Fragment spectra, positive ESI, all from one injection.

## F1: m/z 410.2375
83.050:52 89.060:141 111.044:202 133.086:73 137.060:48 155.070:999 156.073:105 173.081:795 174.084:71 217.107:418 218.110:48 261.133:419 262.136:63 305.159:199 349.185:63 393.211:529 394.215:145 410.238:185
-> Likely formula C18H32O9 ([M+NH4]+, ion C18H36NO9+). It comes off at 3.3 min.
Ranked candidates for C18H32O9 [M+NH4]+: O=C1CCCCC(=O)OCCOCCOCCOCCOCCOCCO1 (in silico): 12% | other: 88%
Peak formulas, by exact mass: m/z 410.238 C18H36NO9+ (precursor) | m/z 393.211 C18H33O9+ (loss of NH3) | m/z 349.185 C16H29O8+ (loss of C2H7NO) | m/z 305.159 C14H25O7+ (loss of C4H11NO2) | m/z 261.133 C12H21O6+ (loss of C6H15NO3) | m/z 217.107 C10H17O5+ (loss of C8H19NO4) | m/z 173.081 C8H13O4+ | m/z 137.060 C8H9O2+ | m/z 111.044 C6H7O2+ | m/z 89.060 C4H9O2+ | m/z 83.050 C5H7O+

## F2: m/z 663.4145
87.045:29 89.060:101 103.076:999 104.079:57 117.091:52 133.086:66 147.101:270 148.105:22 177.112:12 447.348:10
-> [M+H]+ of C30H62O15; best candidate, uncertain: COCCOCCOCCOCCOCCOCCOCCOCCOCCOCCOCCOCCOCCOCCOC. It comes off at 3.3 min.
Ranked candidates for C30H62O15 [M+H]+: COCCOCCOCCOCCOCCOCCOCCOCCOCCOCCOCCOCCOCCOCCOC: 61% | other: 39%
Peak formulas, by exact mass: m/z 147.101 C7H15O3+ | m/z 117.091 C6H13O2+ | m/z 103.076 C5H11O2+ | m/z 89.060 C4H9O2+

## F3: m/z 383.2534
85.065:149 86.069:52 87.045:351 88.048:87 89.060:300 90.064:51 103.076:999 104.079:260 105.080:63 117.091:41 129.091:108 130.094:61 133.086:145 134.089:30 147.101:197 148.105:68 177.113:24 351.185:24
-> Tentative composition C18H37O8+. What was isolated is the M+2 isotope of that ion. It comes off at 3.3 min.

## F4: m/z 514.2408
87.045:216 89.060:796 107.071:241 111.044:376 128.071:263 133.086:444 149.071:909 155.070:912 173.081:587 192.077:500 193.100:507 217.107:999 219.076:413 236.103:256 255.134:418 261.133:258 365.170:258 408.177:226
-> Likely formula C23H35N3O10 ([M+H]+, ion C23H36N3O10+). It comes off at 3.3 min.
Peak formulas, by exact mass: m/z 408.177 C19H26N3O7+ (loss of C4H10O3) | m/z 365.170 C18H25N2O6+ (loss of C5H11NO4) | m/z 261.133 C12H21O6+ | m/z 255.134 C12H19N2O4+ | m/z 236.103 C11H14N3O3+ | m/z 219.076 C11H11N2O3+ | m/z 217.107 C10H17O5+ | m/z 193.100 C15H13+ | m/z 192.077 C9H10N3O2+ | m/z 173.081 C8H13O4+ | m/z 149.071 C8H9N2O+ | m/z 128.071 C6H10NO2+ | m/z 111.044 C6H7O2+ | m/z 107.071 C4H11O3+ | m/z 89.060 C4H9O2+ | m/z 87.045 C4H7O2+

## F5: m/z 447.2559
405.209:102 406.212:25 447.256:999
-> Likely formula C20H40O9 ([M+Na]+, ion C20H40NaO9+). Another ion of the same compound would help confirm this. It comes off at 3.3 min.
Peak formulas, by exact mass: m/z 447.256 C20H40NaO9+ (precursor) | m/z 405.209 C17H34NaO9+ (loss of C3H6)

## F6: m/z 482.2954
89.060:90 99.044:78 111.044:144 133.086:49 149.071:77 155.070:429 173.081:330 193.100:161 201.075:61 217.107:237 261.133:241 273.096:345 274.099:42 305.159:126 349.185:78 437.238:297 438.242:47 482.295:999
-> Tentative composition C22H44NO10+. It comes off at 3.3 min.
Peak formulas, by exact mass: m/z 482.295 C22H44NO10+ (precursor) | m/z 437.238 C20H37O10+ (loss of C2H7N) | m/z 349.185 C16H29O8+ (loss of C6H15NO2) | m/z 305.159 C14H25O7+ (loss of C8H19NO3) | m/z 261.133 C12H21O6+ | m/z 217.107 C10H17O5+ | m/z 201.075 C9H13O5+ | m/z 193.100 C15H13+ | m/z 173.081 C8H13O4+ | m/z 111.044 C6H7O2+ | m/z 99.044 C5H7O2+ | m/z 89.060 C4H9O2+

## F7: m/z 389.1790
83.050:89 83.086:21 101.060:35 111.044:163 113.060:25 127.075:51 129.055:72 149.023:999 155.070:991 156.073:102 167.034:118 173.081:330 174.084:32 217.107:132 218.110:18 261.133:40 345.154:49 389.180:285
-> [M+H]+ of C18H28O9; best candidate, uncertain: 1,4,7,14,17-pentaoxacyclotricosane-8,13,18,23-tetrone, O=C1CCCCC(=O)OCCOC(=O)CCCCC(=O)OCCOCCO1. It comes off at 3.3 min.
Ranked candidates for C18H28O9 [M+H]+: 1,4,7,14,17-pentaoxacyclotricosane-8,13,18,23-tetrone, O=C1CCCCC(=O)OCCOC(=O)CCCCC(=O)OCCOCCO1: 65% | other: 35%
Peak formulas, by exact mass: m/z 389.180 C18H29O9+ (precursor) | m/z 345.154 C16H25O8+ (loss of C2H4O) | m/z 261.133 C12H21O6+ (loss of C6H8O3) | m/z 217.107 C10H17O5+ (loss of C8H12O4) | m/z 173.081 C8H13O4+ | m/z 167.034 C8H7O4+ | m/z 149.023 C8H5O3+ | m/z 129.055 C6H9O3+ | m/z 127.075 C7H11O2+ | m/z 111.044 C6H7O2+ | m/z 83.050 C5H7O+

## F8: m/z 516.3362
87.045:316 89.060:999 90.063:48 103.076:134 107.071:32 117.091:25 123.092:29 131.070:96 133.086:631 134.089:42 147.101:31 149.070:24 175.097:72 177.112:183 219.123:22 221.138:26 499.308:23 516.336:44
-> Tentative composition C23H50NO11+. It comes off at 3.4 min.
Ranked candidates for C23H46O11 [M+NH4]+: C=CCOCCOCCOCCOCCOCCOCCOCCOCCOCCOCCO: 15% | C=C(C)OCCOCCOCCOCCOCCOCCOCCOCCOCCOCCO (in silico): 7% | other: 78%
Peak formulas, by exact mass: m/z 516.336 C23H50NO11+ (precursor) | m/z 177.112 C8H17O4+ | m/z 175.097 C8H15O4+ | m/z 131.070 C6H11O3+ | m/z 103.076 C5H11O2+ | m/z 89.060 C4H9O2+ | m/z 87.045 C4H7O2+

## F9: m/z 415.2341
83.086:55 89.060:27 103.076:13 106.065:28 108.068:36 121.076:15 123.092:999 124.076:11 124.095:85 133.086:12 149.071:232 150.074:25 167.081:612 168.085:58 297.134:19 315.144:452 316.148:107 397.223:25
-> Tentative composition C22H31N4O4+. It comes off at 3.4 min.
Peak formulas, by exact mass: m/z 315.144 C16H19N4O3+ (loss of C6H12O) | m/z 167.081 C8H11N2O2+ | m/z 149.071 C8H9N2O+ | m/z 123.092 C7H11N2+ | m/z 83.086 C6H11+

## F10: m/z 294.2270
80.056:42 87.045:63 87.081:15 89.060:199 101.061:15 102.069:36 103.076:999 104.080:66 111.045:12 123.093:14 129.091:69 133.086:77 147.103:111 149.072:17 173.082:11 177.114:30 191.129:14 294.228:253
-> Tentative composition C14H32NO5+. It comes off at 3.4 min.
Peak formulas, by exact mass: m/z 294.228 C14H32NO5+ (precursor) | m/z 147.103 C7H15O3+ (loss of C7H17NO2) | m/z 129.091 C7H13O2+ (loss of C7H19NO3) | m/z 103.076 C5H11O2+ (loss of C9H21NO3) | m/z 89.060 C4H9O2+ | m/z 87.045 C4H7O2+

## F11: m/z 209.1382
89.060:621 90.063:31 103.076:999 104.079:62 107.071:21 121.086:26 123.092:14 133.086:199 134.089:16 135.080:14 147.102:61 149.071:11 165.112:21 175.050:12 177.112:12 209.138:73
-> [M+H]+ of C9H20O5; a weak lead is COCCOCCOCCOCCO or something close to it. Likely class: Organooxygen compounds. It comes off at 3.4 min.
Ranked candidates for C9H20O5 [M+H]+: COCCOCCOCCOCCO: 50% | other: 50%
Peak formulas, by exact mass: m/z 209.138 C9H21O5+ (precursor) | m/z 147.102 C7H15O3+ (loss of C2H6O2) | m/z 103.076 C5H11O2+ (loss of C4H10O3) | m/z 89.060 C4H9O2+ (loss of C5H12O3)

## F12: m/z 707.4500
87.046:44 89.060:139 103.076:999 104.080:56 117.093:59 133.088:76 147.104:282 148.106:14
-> Tentative composition C32H67O16+. It comes off at 3.4 min.
Ranked candidates for C32H66O16 [M+H]+: COCCOCCOCCOCCOCCOCCOCCOCCOCCOCCOCCOCCOCCOCCOCCOC: 46% | other: 54%
Peak formulas, by exact mass: m/z 147.104 C7H15O3+ | m/z 117.093 C6H13O2+ | m/z 103.076 C5H11O2+ | m/z 89.060 C4H9O2+ | m/z 87.046 C4H7O2+

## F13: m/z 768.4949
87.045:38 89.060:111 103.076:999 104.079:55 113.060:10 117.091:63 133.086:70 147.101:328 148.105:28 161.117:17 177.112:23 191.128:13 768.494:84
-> [M+NH4]+ of C34H70O17; best candidate, uncertain: COCCOCCOCCOCCOCCOCCOCCOCCOCCOCCOCCOCCOCCOCCOCCOCCOC. It comes off at 3.4 min.
Ranked candidates for C34H70O17 [M+NH4]+: COCCOCCOCCOCCOCCOCCOCCOCCOCCOCCOCCOCCOCCOCCOCCOCCOC: 64% | other: 36%
Peak formulas, by exact mass: m/z 768.494 C34H74NO17+ (precursor) | m/z 147.101 C7H15O3+ | m/z 117.091 C6H13O2+ | m/z 103.076 C5H11O2+ | m/z 89.060 C4H9O2+

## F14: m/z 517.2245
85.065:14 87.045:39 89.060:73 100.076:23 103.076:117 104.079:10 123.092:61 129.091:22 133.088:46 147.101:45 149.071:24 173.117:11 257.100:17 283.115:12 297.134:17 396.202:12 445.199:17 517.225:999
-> Fragments with one fitting formula: 89.060 C4H9O2+, 87.045 C4H7O2+. No confident formula. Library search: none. It comes off at 3.4 min.

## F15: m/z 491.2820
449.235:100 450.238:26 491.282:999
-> Likely formula C22H44O10 ([M+Na]+, ion C22H44NaO10+). Likely class: Organooxygen compounds. Another ion of the same compound would help confirm this. It comes off at 3.4 min.
Peak formulas, by exact mass: m/z 491.282 C22H44NaO10+ (precursor) | m/z 449.235 C19H38NaO10+ (loss of C3H6)

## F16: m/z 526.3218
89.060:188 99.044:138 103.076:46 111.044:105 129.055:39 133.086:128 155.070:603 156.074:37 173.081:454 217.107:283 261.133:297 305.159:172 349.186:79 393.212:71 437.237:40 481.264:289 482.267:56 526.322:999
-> Tentative composition C24H48NO11+. It comes off at 3.4 min.
Peak formulas, by exact mass: m/z 526.322 C24H48NO11+ (precursor) | m/z 481.264 C22H41O11+ (loss of C2H7N) | m/z 437.237 C20H37O10+ (loss of C4H11NO) | m/z 393.212 C18H33O9+ (loss of C6H15NO2) | m/z 349.186 C16H29O8+ (loss of C8H19NO3) | m/z 305.159 C14H25O7+ | m/z 261.133 C12H21O6+ | m/z 217.107 C10H17O5+ | m/z 173.081 C8H13O4+ | m/z 129.055 C6H9O3+ | m/z 111.044 C6H7O2+ | m/z 103.076 C5H11O2+ | m/z 99.044 C5H7O2+ | m/z 89.060 C4H9O2+

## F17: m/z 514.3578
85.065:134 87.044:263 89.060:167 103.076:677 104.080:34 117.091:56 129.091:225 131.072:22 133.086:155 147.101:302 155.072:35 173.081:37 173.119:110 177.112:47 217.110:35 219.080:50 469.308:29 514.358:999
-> Fragments with one fitting formula: 89.060 C4H9O2+, 87.044 C4H7O2+. Candidate ion formulas, none certain: C24H52NO10+ (score 0.37, explains 92%). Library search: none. It comes off at 3.4 min.

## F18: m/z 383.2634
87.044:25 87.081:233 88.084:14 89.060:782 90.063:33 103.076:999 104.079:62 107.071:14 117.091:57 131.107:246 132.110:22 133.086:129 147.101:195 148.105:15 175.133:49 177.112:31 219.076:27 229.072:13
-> [M+H]+ of C18H38O8; best candidate, uncertain: CCCOCCOCCOCCOCCOCCOCCOCCOC. Likely class: Organooxygen compounds. It comes off at 3.4 min.
Ranked candidates for C18H38O8 [M+H]+: CCCOCCOCCOCCOCCOCCOCCOCCOC: 52% | COCCOCCOCCOCCOCCOCCOCCOC(C)C: 13% | other: 35%
Peak formulas, by exact mass: m/z 175.133 C9H19O3+ | m/z 147.101 C7H15O3+ | m/z 131.107 C7H15O2+ | m/z 117.091 C6H13O2+ | m/z 103.076 C5H11O2+ | m/z 89.060 C4H9O2+ | m/z 87.081 C5H11O+

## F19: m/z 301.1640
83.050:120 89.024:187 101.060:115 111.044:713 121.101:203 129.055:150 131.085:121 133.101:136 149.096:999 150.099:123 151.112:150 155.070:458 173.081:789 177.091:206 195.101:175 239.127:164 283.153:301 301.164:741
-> Tentative composition C15H25O6+. It comes off at 3.5 min.
Peak formulas, by exact mass: m/z 301.164 C15H25O6+ (precursor) | m/z 283.153 C15H23O5+ (loss of H2O) | m/z 239.127 C13H19O4+ (loss of C2H6O2) | m/z 195.101 C11H15O3+ (loss of C4H10O3) | m/z 173.081 C8H13O4+ (loss of C7H12O2) | m/z 151.112 C10H15O+ (loss of C5H10O5) | m/z 149.096 C10H13O+ (loss of C5H12O5) | m/z 131.085 C10H11+ (loss of C5H14O6) | m/z 129.055 C6H9O3+ (loss of C9H16O3) | m/z 121.101 C9H13+ (loss of C6H12O6) | m/z 111.044 C6H7O2+ (loss of C9H18O4) | m/z 101.060 C5H9O2+ | m/z 89.024 C3H5O3+ | m/z 83.050 C5H7O+

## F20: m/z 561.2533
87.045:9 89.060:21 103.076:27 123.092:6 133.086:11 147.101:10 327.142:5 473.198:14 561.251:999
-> Tentative composition C24H42NaO13+. Another ion of the same compound would help confirm this. It comes off at 3.5 min.
Peak formulas, by exact mass: m/z 561.251 C24H42NaO13+ (precursor) | m/z 147.101 C7H15O3+ | m/z 103.076 C5H11O2+ | m/z 89.060 C4H9O2+ | m/z 87.045 C4H7O2+

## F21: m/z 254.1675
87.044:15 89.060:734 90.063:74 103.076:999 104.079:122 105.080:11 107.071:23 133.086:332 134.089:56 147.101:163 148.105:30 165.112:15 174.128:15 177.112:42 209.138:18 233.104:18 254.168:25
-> [M+H]+ of C11H24O6, probably 2,5,8,11,14-Pentaoxahexadecan-16-ol, COCCOCCOCCOCCOCCO. What was isolated is the M+1 isotope of that ion. It comes off at 3.5 min.

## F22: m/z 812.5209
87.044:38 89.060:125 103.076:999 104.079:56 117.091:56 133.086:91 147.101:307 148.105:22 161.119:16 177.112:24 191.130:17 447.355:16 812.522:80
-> [M+NH4]+ of C36H74O18; best candidate, uncertain: COCCOCCOCCOCCOCCOCCOCCOCCOCCOCCOCCOCCOCCOCCOCCOCCOCCOC. It comes off at 3.5 min.
Ranked candidates for C36H74O18 [M+NH4]+: COCCOCCOCCOCCOCCOCCOCCOCCOCCOCCOCCOCCOCCOCCOCCOCCOCCOC: 58% | COCCOCCOCCOCCOCCOCC(COCCOCCOCCOCCOCCOC)OCCOCCOCCOCCOCCOC: 5% | other: 37%
Peak formulas, by exact mass: m/z 812.522 C36H78NO18+ (precursor) | m/z 147.101 C7H15O3+ | m/z 117.091 C6H13O2+ | m/z 103.076 C5H11O2+ | m/z 89.060 C4H9O2+

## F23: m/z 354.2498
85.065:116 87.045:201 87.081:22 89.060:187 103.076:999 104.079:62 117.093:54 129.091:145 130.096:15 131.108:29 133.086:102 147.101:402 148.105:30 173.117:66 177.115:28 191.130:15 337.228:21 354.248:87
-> Likely formula C16H32O7 ([M+NH4]+, ion C16H36NO7+). It comes off at 3.5 min.
Peak formulas, by exact mass: m/z 354.248 C16H36NO7+ (precursor) | m/z 173.117 C9H17O3+ (loss of C7H19NO4) | m/z 147.101 C7H15O3+ | m/z 129.091 C7H13O2+ | m/z 117.093 C6H13O2+ | m/z 103.076 C5H11O2+ | m/z 89.060 C4H9O2+ | m/z 87.045 C4H7O2+ | m/z 85.065 C5H9O+

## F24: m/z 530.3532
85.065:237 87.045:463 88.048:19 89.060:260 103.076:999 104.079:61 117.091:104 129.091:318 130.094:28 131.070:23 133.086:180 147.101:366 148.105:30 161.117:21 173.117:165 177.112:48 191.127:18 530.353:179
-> [M+NH4]+ of C24H48O11; best candidate, uncertain: C=CCOCCOCCOCCOCCOCCOCCOCCOCCOCCOCCOC. It comes off at 3.5 min.
Ranked candidates for C24H48O11 [M+NH4]+: C=CCOCCOCCOCCOCCOCCOCCOCCOCCOCCOCCOC: 52% | C=COCCCOCCOCCOCCOCCOCCOCCOCCOCCOCCOC: 3% | other: 45%
Peak formulas, by exact mass: m/z 530.353 C24H52NO11+ (precursor) | m/z 177.112 C8H17O4+ | m/z 173.117 C9H17O3+ | m/z 147.101 C7H15O3+ | m/z 129.091 C7H13O2+ | m/z 117.091 C6H13O2+ | m/z 103.076 C5H11O2+ | m/z 89.060 C4H9O2+ | m/z 87.045 C4H7O2+ | m/z 85.065 C5H9O+

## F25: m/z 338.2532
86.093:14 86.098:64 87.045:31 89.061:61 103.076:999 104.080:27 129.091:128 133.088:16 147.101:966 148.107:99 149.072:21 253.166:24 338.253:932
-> Tentative composition C16H36NO6+. It comes off at 3.5 min.
Peak formulas, by exact mass: m/z 338.253 C16H36NO6+ (precursor) | m/z 147.101 C7H15O3+ (loss of C9H21NO3) | m/z 129.091 C7H13O2+ | m/z 103.076 C5H11O2+ | m/z 89.061 C4H9O2+ | m/z 86.098 C5H12N+

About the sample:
Organism or sample type: Homo sapiens
Mass spectrometer: Q Exactive
Preparation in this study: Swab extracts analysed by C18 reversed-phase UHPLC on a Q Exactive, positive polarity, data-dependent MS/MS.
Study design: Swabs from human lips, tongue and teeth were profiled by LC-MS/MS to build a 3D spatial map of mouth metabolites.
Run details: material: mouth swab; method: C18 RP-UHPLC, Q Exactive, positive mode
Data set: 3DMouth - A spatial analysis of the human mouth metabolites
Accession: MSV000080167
